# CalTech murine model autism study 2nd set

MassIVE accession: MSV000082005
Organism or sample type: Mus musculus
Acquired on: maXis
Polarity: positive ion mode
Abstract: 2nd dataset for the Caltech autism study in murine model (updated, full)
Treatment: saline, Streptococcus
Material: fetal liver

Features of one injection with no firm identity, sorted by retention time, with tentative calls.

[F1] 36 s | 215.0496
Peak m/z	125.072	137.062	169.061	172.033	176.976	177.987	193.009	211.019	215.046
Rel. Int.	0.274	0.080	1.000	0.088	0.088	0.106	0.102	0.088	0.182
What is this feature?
Fragments with one fitting formula: 169.061 C7H9N2O3+, 125.072 C6H9N2O+. Tentative formulas, best first: C8H11N2O3S+ 0.11.

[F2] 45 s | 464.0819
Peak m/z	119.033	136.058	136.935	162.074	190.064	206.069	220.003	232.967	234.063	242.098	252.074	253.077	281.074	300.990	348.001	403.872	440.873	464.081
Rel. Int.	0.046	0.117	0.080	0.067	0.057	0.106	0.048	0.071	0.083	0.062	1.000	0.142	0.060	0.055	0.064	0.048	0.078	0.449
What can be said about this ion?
Likely N(6)-(1,2-dicarboxyethyl)-AMP, O=C(O)CC(Nc1ncnc2c1ncn2C1OC(COP(=O)(O)O)C(O)C1O)C(=O)O (C14H18N5O11P, [M+H]+).
Chance of each structure for C14H18N5O11P [M+H]+: 0.82 N(6)-(1,2-dicarboxyethyl)-AMP, O=C(O)CC(Nc1ncnc2c1ncn2C1OC(COP(=O)(O)O)C(O)C1O)C(=O)O | 0.18 something else
Peak formulas, by exact mass: m/z 119.033 C4H7O4+ from *C(CC(=O)O)C(=O)O | m/z 206.069 C6H13N3O3P+ | m/z 252.074 C7H15N3O5P+ | m/z 348.001 C13H7N3O7P+ (loss of CH12N2O4) | m/z 464.081 C14H19N5O11P+ precursor

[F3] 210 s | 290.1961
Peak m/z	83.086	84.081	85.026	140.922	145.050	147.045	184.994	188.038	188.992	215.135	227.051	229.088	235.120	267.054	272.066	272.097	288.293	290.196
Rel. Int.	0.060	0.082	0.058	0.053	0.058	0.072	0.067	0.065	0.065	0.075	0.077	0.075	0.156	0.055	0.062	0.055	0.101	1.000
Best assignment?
Fragments with one fitting formula: 84.081 C5H10N+, 83.086 C6H11+. Commonly read as 84.081 (lysine or pipecolate immonium), though other structures fit.

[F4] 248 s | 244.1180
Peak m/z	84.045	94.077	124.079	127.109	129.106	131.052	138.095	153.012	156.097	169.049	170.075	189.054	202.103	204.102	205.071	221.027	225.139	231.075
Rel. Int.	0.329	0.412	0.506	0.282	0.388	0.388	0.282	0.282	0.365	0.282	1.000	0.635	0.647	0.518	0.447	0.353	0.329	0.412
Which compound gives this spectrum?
Fragments with one fitting formula: 84.045 C4H6NO+. Commonly read as 84.045 (glutamate or glutamine fragment), though other structures fit.

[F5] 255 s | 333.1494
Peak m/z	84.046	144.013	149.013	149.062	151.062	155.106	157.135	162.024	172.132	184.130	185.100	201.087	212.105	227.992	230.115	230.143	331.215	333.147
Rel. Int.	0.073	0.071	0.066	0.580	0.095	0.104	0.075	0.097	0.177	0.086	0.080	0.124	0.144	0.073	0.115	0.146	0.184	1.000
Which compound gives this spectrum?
Fragments with one fitting formula: 151.062 C6H7N4O+.

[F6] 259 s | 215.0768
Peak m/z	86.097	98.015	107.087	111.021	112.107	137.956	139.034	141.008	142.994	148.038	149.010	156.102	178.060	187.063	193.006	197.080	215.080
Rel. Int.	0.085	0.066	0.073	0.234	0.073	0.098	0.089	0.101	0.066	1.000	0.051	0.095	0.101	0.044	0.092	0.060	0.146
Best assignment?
Not annotated.

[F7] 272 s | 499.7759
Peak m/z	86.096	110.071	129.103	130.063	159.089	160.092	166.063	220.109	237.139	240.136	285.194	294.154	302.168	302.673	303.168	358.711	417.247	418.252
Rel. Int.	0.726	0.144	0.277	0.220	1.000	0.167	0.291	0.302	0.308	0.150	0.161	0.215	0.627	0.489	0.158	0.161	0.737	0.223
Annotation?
Fragments with one fitting formula: 110.071 C5H8N3+, 86.096 C5H12N+. Commonly read as 86.096 (leucine or isoleucine immonium), though other structures fit.

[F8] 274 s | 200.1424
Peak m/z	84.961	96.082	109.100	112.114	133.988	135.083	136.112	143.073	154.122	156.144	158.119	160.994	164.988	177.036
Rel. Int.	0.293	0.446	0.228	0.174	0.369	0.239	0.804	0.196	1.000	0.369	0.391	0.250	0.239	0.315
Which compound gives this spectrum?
Fragments with one fitting formula: 136.112 C9H14N+, 96.082 C6H10N+.

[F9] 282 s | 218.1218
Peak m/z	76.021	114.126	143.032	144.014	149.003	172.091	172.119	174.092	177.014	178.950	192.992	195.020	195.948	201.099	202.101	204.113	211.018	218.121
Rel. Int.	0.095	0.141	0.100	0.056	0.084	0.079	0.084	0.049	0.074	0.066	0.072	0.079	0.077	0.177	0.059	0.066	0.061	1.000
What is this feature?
Best ion formula, uncertain: C10H20NO2S+. This spectrum alone may not be enough to confirm it.

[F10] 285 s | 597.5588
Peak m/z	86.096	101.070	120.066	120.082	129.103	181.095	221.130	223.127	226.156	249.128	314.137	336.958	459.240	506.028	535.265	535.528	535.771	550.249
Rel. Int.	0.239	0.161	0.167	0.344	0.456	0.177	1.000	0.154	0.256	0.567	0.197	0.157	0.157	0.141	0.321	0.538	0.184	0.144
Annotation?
Fragments with one fitting formula: 120.066 C4H10NO3+.

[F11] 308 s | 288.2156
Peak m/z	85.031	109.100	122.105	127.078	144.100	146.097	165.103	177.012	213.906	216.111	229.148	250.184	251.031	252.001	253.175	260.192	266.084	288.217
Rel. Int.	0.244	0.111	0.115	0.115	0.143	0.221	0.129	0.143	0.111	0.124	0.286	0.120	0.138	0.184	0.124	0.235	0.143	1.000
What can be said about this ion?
Best ion formula, uncertain: C15H30NO4+. This scan alone may not settle the call. Some main peaks are unassigned, so the spectrum may be mixed.

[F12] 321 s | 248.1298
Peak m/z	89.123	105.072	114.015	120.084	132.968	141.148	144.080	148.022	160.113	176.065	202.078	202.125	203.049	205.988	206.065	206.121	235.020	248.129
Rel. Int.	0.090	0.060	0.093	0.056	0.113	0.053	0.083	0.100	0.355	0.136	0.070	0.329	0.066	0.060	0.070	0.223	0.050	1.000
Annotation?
Ion formula C14H18NO3+; adduct and structure open. This scan alone may not settle the call.

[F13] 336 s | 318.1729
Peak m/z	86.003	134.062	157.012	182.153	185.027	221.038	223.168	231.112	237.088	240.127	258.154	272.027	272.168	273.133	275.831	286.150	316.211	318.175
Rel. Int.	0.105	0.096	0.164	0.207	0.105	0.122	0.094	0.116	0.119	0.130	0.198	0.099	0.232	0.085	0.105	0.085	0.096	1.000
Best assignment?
Losses from the precursor: C6H6 to 240.127. Tentative formulas, best first: C15H28NO4S+ 0.10.

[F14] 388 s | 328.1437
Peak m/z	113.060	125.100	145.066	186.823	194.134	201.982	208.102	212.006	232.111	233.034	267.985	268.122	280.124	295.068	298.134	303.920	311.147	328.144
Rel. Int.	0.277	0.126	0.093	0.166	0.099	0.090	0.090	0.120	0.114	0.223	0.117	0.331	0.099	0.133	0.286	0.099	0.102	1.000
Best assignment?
Losses from the precursor: CH2O to 298.134, C2H4O2 to 268.122. Fragments with one fitting formula: 113.060 C6H9O2+.

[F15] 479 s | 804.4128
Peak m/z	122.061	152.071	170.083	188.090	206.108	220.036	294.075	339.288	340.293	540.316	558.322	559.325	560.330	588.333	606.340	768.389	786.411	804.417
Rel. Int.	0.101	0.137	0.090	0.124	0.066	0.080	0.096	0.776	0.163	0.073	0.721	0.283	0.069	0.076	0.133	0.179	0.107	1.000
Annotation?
Losses from the precursor: 2 H2O to 768.389. Fragments with one fitting formula: 152.071 C8H10NO2+, 122.061 C7H8NO+.

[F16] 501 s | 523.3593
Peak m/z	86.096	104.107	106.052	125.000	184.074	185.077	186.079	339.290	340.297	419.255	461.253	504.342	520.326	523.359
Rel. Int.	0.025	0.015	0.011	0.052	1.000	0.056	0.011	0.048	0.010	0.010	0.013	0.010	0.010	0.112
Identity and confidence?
Ion formula C26H53NO7P+; adduct and structure open. What was isolated is the M+1 isotope of that ion.

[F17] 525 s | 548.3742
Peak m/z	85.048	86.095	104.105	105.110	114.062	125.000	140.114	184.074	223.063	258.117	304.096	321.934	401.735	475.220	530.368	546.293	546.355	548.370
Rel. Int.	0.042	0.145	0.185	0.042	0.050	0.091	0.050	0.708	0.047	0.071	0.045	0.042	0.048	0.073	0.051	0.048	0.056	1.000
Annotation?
Tentatively the lipid LPC 20:2 (C28H54NO7P, [M+H]+).
Peak formulas, by exact mass: m/z 125.000 C2H6O4P+ | m/z 184.074 C5H15NO4P+ | m/z 548.370 C28H55NO7P+ precursor

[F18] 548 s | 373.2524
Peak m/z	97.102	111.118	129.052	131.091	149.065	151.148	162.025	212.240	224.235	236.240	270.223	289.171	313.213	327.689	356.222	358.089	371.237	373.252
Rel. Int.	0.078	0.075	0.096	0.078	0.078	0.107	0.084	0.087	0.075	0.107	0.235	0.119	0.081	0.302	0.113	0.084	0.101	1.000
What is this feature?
Fragments with one fitting formula: 151.148 C11H19+, 97.102 C7H13+.

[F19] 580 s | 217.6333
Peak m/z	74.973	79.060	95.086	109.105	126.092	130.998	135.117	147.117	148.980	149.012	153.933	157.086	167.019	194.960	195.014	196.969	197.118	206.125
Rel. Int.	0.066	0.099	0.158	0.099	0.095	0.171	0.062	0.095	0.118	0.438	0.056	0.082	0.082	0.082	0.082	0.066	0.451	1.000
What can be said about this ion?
No annotation.

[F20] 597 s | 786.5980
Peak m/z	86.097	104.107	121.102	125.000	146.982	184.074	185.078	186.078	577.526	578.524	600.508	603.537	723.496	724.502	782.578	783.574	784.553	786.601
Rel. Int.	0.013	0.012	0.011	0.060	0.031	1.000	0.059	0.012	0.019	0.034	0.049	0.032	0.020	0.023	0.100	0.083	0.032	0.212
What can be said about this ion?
Ion formula C44H85NO8P+; adduct and structure open. This scan alone may not settle the call.
Peak formulas, by exact mass: m/z 125.000 C2H6O4P+ | m/z 184.074 C5H15NO4P+ | m/z 786.601 C44H85NO8P+ precursor

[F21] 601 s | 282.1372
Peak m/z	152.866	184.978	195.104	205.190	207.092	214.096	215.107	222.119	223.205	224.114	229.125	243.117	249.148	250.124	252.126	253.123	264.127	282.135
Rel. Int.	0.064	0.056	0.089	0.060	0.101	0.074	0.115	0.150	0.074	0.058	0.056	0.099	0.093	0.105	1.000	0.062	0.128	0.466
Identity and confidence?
Losses from the precursor: H2O to 264.127, CH2O to 252.126. Tentative formulas, best first: C14H21ClN3O+ 0.13; C13H21N3O2P+ 0.11.

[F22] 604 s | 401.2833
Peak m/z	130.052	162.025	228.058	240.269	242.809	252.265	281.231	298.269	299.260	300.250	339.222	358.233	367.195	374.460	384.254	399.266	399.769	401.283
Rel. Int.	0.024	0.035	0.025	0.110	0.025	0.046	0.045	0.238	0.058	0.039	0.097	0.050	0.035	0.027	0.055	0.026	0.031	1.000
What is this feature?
Tentative formulas, best first: C21H41N2O3S+ 0.20.

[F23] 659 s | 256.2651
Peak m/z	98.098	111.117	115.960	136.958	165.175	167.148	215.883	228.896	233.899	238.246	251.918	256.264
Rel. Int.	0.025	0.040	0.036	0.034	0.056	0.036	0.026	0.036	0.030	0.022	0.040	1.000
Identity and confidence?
Best ion formula, uncertain: C16H34NO+. This scan alone may not settle the call.

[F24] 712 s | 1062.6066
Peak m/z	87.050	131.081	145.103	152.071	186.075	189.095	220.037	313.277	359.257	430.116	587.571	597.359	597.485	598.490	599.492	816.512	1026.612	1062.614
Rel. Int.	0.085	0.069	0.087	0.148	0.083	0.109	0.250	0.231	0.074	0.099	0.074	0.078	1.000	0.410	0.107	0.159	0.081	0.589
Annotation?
Fragments with one fitting formula: 152.071 C8H10NO2+, 131.081 C5H11N2O2+.

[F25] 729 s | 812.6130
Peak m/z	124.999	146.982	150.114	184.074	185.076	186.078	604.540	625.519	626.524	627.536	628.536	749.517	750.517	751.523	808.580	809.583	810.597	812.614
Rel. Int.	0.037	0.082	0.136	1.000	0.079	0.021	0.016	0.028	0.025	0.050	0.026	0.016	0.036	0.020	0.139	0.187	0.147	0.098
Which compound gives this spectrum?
C46H87NO8P+; most likely C46H86NO8P as [M+H]+. No structure assigned. This scan alone may not settle the call.
Peak formulas, by exact mass: m/z 184.074 C5H15NO4P+ | m/z 627.536 C41H71O4+ (loss of C5H16NO4P) | m/z 812.614 C46H87NO8P+ precursor
